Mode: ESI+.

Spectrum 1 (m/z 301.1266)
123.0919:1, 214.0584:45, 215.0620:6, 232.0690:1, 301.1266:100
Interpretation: Likely formula C13H18N4O3 ([M+Na]+, ion C13H18N4NaO3+). This ion alone may not settle the call. RT 2.0 min.
Fragment ions: m/z 214.0584 C9H9N3NaO2+; m/z 301.1266 C13H18N4NaO3+ (precursor)

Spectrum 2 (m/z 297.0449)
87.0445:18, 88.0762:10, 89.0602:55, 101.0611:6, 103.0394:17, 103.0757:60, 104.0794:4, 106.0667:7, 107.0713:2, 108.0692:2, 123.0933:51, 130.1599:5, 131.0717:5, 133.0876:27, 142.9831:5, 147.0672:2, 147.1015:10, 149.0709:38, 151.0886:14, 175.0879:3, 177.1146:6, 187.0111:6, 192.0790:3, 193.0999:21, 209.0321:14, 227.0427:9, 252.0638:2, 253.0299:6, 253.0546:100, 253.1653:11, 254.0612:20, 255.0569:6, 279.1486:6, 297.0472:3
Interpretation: Neutral losses: CO2 to 253.0546. Fragments with one fitting formula: 89.0602 C4H9O2+, 88.0762 C4H10NO+, 87.0445 C4H7O2+. Commonly read as 89.0602 (polyethylene glycol unit), though other structures fit. RT 2.0 min.

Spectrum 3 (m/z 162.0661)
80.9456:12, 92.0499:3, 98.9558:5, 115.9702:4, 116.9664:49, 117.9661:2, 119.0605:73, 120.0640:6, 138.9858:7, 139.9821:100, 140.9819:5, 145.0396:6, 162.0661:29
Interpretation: Likely formula C8H7N3O ([M+H]+, ion C8H8N3O+). Much of the strong signal is not assigned to this ion. RT 2.0 min.

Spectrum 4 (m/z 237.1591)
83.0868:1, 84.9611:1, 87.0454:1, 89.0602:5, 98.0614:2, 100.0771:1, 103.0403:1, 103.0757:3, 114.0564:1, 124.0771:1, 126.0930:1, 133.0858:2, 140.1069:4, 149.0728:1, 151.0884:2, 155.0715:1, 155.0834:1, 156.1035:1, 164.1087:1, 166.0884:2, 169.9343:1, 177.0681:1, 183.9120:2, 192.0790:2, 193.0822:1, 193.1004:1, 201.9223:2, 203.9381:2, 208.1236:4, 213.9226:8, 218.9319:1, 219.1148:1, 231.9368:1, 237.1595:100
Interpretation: Best ion formula, uncertain: C13H21N2O2+. A better scan would help confirm this. RT 2.0 min.
Fragment ions: m/z 83.0868 C6H11+; m/z 87.0454 C4H7O2+; m/z 98.0614 C5H8NO+; m/z 100.0771 C5H10NO+; m/z 103.0757 C5H11O2+; m/z 114.0564 C5H8NO2+; m/z 124.0771 C7H10NO+; m/z 126.0930 C7H12NO+; m/z 140.1069 C8H14NO+; m/z 149.0728 C8H9N2O+; m/z 151.0884 C8H11N2O+; m/z 156.1035 C8H14NO2+; m/z 164.1087 C10H14NO+; m/z 166.0884 C9H12NO2+; m/z 237.1595 C13H21N2O2+ (precursor)

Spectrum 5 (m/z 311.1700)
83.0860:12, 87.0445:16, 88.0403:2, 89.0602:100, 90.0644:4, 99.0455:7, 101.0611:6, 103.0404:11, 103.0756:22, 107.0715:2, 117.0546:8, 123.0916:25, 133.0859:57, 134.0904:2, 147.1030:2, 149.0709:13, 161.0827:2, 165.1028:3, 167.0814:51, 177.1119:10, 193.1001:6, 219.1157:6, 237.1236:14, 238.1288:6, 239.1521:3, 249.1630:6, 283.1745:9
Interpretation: Best ion formula, uncertain: C13H27O8+. RT 2.0 min.
Fragment ions: m/z 83.0860 C6H11+; m/z 87.0445 C4H7O2+; m/z 89.0602 C4H9O2+; m/z 99.0455 C5H7O2+; m/z 101.0611 C5H9O2+; m/z 103.0404 C4H7O3+; m/z 103.0756 C5H11O2+; m/z 117.0546 C5H9O3+; m/z 177.1119 C8H17O4+; m/z 283.1745 C12H27O7+

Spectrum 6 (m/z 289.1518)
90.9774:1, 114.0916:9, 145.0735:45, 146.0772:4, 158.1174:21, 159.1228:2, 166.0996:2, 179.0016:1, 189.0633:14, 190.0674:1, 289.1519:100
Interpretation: Best ion formula, uncertain: C14H22N2NaO3+. RT 2.0 min.
Fragment ions: m/z 114.0916 C6H12NO+; m/z 145.0735 C7H10N2Na+; m/z 158.1174 C8H16NO2+; m/z 189.0633 C8H10N2NaO2+; m/z 289.1519 C14H22N2NaO3+ (precursor)

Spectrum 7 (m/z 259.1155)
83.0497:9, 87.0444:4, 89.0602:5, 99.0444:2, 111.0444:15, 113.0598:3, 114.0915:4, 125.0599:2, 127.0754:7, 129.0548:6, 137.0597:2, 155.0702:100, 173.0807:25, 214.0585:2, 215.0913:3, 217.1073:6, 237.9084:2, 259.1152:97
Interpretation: Likely formula C10H20O6 ([M+Na]+, ion C10H20NaO6+). This ion alone may not settle the call. RT 2.1 min.
Fragment ions: m/z 83.0497 C5H7O+; m/z 89.0602 C4H9O2+; m/z 111.0444 C6H7O2+; m/z 127.0754 C7H11O2+; m/z 129.0548 C6H9O3+; m/z 259.1152 C10H20NaO6+ (precursor)

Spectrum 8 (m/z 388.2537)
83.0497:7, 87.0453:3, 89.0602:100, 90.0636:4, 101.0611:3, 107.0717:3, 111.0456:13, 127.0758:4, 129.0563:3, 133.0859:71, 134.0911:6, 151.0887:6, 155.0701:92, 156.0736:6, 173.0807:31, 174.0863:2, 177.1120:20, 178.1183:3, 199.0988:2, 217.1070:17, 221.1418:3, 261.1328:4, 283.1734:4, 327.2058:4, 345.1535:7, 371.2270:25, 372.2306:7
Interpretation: Tentatively Octaethylene glycol, OCCOCCOCCOCCOCCOCCOCCOCCO (C16H34O9, [M+NH4]+). Likely class: Organooxygen compounds. RT 2.1 min.
Fragment ions: m/z 83.0497 C5H7O+; m/z 89.0602 C4H9O2+; m/z 111.0456 C6H7O2+; m/z 127.0758 C7H11O2+; m/z 173.0807 C8H13O4+; m/z 177.1120 C8H17O4+; m/z 283.1734 C12H27O7+; m/z 371.2270 C16H35O9+
Candidates for C16H34O9 [M+NH4]+, with the chance of each: Octaethylene glycol, OCCOCCOCCOCCOCCOCCOCCOCCO (0.54); other (0.46)

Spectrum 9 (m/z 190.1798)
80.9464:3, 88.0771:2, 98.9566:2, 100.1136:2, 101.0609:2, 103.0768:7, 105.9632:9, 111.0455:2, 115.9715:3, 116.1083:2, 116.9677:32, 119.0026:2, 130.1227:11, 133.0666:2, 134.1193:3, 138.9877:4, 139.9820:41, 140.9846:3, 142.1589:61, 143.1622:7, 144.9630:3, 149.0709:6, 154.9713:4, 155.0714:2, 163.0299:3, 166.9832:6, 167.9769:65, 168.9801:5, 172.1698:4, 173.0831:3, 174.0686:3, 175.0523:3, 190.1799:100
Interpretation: Likely formula C10H23NO2 ([M+H]+, ion C10H24NO2+). RT 2.1 min.

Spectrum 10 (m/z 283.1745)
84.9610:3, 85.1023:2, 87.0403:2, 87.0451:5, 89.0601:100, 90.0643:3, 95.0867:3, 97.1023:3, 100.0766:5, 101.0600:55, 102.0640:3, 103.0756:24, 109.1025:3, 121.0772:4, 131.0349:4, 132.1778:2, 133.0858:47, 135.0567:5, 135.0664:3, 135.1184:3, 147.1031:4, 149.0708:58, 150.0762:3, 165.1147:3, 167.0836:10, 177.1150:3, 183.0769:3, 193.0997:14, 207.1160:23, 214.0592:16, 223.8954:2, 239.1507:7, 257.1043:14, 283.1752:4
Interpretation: Tentatively Hexaethylene glycol, OCCOCCOCCOCCOCCOCCO (C12H26O7, [M+H]+). RT 2.1 min.
Fragment ions: m/z 87.0451 C4H7O2+; m/z 89.0601 C4H9O2+; m/z 101.0600 C5H9O2+; m/z 103.0756 C5H11O2+; m/z 239.1507 C10H23O6+; m/z 283.1752 C12H27O7+ (precursor)
Candidates for C12H26O7 [M+H]+, with the chance of each: Hexaethylene glycol, OCCOCCOCCOCCOCCOCCO (0.63); other (0.37)

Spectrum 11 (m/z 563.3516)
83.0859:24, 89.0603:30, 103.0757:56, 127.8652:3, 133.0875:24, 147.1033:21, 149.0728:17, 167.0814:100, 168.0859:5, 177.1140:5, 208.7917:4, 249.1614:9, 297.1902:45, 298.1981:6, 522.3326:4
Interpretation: Fragments with one fitting formula: 89.0603 C4H9O2+, 83.0859 C6H11+. Commonly read as 89.0603 (polyethylene glycol unit), though other structures fit. RT 2.1 min.

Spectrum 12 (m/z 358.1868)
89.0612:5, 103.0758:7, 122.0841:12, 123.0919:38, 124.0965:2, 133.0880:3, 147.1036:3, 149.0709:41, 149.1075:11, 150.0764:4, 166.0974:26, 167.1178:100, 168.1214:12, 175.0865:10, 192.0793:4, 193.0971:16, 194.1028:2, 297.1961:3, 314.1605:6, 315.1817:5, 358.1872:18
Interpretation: Likely formula C18H23N5O3 ([M+H]+, ion C18H24N5O3+). RT 2.1 min.
Fragment ions: m/z 103.0758 C5H11O2+; m/z 123.0919 C7H11N2+; m/z 149.0709 C8H9N2O+; m/z 149.1075 C9H13N2+; m/z 166.0974 C8H12N3O+; m/z 167.1178 C9H15N2O+; m/z 175.0865 C10H11N2O+; m/z 193.0971 C10H13N2O2+; m/z 314.1605 C16H20N5O2+; m/z 315.1817 C17H23N4O2+; m/z 358.1872 C18H24N5O3+ (precursor)

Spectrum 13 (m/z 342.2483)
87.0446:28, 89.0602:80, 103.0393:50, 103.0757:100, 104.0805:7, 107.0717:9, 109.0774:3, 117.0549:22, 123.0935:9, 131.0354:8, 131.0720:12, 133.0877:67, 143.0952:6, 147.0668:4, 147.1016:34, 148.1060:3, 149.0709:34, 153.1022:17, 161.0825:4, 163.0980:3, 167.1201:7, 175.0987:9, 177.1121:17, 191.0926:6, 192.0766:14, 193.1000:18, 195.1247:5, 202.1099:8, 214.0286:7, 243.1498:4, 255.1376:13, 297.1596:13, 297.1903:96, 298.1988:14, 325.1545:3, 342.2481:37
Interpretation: Likely formula C15H32O7 ([M+NH4]+, ion C15H36NO7+). A better scan would help confirm this. RT 2.1 min.
Fragment ions: m/z 87.0446 C4H7O2+; m/z 89.0602 C4H9O2+; m/z 103.0393 C4H7O3+; m/z 103.0757 C5H11O2+; m/z 107.0717 C4H11O3+; m/z 117.0549 C5H9O3+; m/z 131.0354 C5H7O4+; m/z 131.0720 C6H11O3+; m/z 147.1016 C7H15O3+; m/z 175.0987 C8H15O4+; m/z 177.1121 C8H17O4+; m/z 195.1247 C8H19O5+; m/z 297.1903 C13H29O7+; m/z 342.2481 C15H36NO7+ (precursor)

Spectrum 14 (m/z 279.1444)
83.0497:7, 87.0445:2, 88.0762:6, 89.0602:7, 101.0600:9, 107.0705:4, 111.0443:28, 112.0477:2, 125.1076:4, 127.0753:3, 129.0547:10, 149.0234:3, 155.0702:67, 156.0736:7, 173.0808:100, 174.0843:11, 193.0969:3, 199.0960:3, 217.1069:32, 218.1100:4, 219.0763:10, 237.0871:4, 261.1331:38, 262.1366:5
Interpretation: Tentatively O=C(CCCCC(=O)OCCOCCO)OCCO or a related isomer (C12H22O7, [M+H]+). Likely class: Fatty Acyls. RT 2.1 min.
Fragment ions: m/z 83.0497 C5H7O+; m/z 89.0602 C4H9O2+; m/z 101.0600 C5H9O2+; m/z 107.0705 C4H11O3+; m/z 111.0443 C6H7O2+; m/z 129.0547 C6H9O3+; m/z 173.0808 C8H13O4+; m/z 217.1069 C10H17O5+; m/z 261.1331 C12H21O6+
Candidates for C12H22O7 [M+H]+, with the chance of each: O=C(CCCCC(=O)OCCOCCO)OCCO (0.27); 6-[2-[2-(2-hydroxyethoxy)ethoxy]ethoxy]-6-oxohexanoic acid, O=C(O)CCCCC(=O)OCCOCCOCCO (0.03); other (0.70)

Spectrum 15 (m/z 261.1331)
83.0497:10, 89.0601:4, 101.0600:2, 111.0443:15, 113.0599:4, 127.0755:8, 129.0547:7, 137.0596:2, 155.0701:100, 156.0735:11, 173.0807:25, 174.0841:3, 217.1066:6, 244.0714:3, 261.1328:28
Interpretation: Reads as magnesium adduct ion (MgC12H19N3O2+). RT 2.1 min.

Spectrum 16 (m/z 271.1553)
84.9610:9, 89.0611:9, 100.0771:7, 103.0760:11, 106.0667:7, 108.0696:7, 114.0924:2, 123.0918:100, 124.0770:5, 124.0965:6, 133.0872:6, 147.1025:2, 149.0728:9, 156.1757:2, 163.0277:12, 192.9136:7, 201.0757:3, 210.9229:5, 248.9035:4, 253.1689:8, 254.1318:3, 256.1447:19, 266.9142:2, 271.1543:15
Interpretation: Best ion formula, uncertain: C15H19N4O+. RT 2.2 min.
Fragment ions: m/z 100.0771 C5H10NO+; m/z 106.0667 C7H8N+; m/z 123.0918 C7H11N2+; m/z 124.0770 C7H10NO+; m/z 149.0728 C8H9N2O+; m/z 271.1543 C15H19N4O+ (precursor)
Candidates for C15H18N4O [M+H]+, with the chance of each: 1,3-bis(5-amino-2-methylphenyl)urea, Cc1ccc(N)cc1NC(=O)Nc1cc(N)ccc1C (0.23); 1,3-bis(3-amino-4-methylphenyl)urea, Cc1ccc(NC(=O)Nc2ccc(C)c(N)c2)cc1N (0.07); other (0.70)

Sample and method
Organism or sample type: Homo sapiens
Instrument: Q Exactive
Study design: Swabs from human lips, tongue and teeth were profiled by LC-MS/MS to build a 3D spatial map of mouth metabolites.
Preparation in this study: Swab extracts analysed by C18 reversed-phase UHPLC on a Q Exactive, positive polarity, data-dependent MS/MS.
Method: C18 RP-UHPLC, Q Exactive, positive mode
Material: mouth swab
Project: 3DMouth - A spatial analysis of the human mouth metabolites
